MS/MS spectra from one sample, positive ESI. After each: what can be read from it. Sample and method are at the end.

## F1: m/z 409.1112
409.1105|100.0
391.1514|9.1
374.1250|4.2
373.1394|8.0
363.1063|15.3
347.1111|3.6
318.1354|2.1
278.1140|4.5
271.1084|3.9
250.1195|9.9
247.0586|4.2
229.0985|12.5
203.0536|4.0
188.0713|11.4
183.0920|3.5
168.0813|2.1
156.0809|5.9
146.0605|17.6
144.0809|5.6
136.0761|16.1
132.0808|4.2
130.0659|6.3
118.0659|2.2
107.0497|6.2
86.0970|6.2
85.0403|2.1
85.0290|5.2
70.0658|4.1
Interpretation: Mass differences fit CH2O2 to 363.1063, C6H10O5 to 247.0586. Small ions: 146.0605 C9H8NO+, 136.0761 C8H10NO+, 130.0659 C9H8N+, 118.0659 C8H8N+, 107.0497 C7H7O+, 86.0970 C5H12N+, 85.0403 C3H5N2O+, 85.0290 C4H5O2+, 70.0658 C4H8N+. Often a marker: 136.0761 (tyrosine immonium), 130.0659 (indole methylene), 70.0658 (proline immonium); isomers are possible. Formula candidates: C15H17N6O8+ (score 0.45, explains 73%). RT 438 s.

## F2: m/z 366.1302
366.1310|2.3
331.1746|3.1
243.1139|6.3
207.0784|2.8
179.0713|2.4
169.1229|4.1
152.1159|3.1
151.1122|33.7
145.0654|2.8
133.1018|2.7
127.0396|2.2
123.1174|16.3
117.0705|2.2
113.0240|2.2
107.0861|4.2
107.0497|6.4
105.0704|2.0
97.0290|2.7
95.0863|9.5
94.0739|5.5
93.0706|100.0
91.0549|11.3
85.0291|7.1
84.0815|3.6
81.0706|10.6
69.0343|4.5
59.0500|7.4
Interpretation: Formula candidates: C16H20N3O7+ (score 0.75, explains 83%). If right, neutral C16H19N3O7, [M+H]+. If C16H20N3O7+: peaks explained: 243.1139 C14H15N2O2+, 169.1229 C10H17O2+, 151.1122 C10H15O+, 123.1174 C9H15+, 107.0861 C8H11+, 107.0497 C7H7O+, 95.0863 C7H11+, 93.0706 C7H9+, 91.0549 C7H7+, 85.0291 C4H5O2+, 81.0706 C6H9+, 69.0343 C4H5O+, 59.0500 C3H7O+. RT 438 s.

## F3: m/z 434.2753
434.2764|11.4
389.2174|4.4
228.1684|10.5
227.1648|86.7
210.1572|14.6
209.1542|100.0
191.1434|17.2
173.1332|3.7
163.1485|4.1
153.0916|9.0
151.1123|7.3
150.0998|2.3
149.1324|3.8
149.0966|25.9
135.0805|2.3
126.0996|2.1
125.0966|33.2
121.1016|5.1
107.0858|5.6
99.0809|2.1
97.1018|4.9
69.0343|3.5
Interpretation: Likely formula C21H36O8 ([M+NH4]+, ion C21H40NO8+). Confidence 0.80. RT 438 s.
Assigned peaks: 97.1018: C7H13+; 107.0858: C8H11+; 121.1016: C9H13+; 125.0966: C8H13O+; 149.0966: C10H13O+; 151.1123: C10H15O+; 153.0916: C9H13O2+; 163.1485: C12H19+; 191.1434: C13H19O+; 209.1542: C13H21O2+; 227.1648: C13H23O3+; 434.2764: C21H40NO8+ (precursor)

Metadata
Species: Cyrtopodium glutiniferum
Instrument: Q Exactive Plus
Preparation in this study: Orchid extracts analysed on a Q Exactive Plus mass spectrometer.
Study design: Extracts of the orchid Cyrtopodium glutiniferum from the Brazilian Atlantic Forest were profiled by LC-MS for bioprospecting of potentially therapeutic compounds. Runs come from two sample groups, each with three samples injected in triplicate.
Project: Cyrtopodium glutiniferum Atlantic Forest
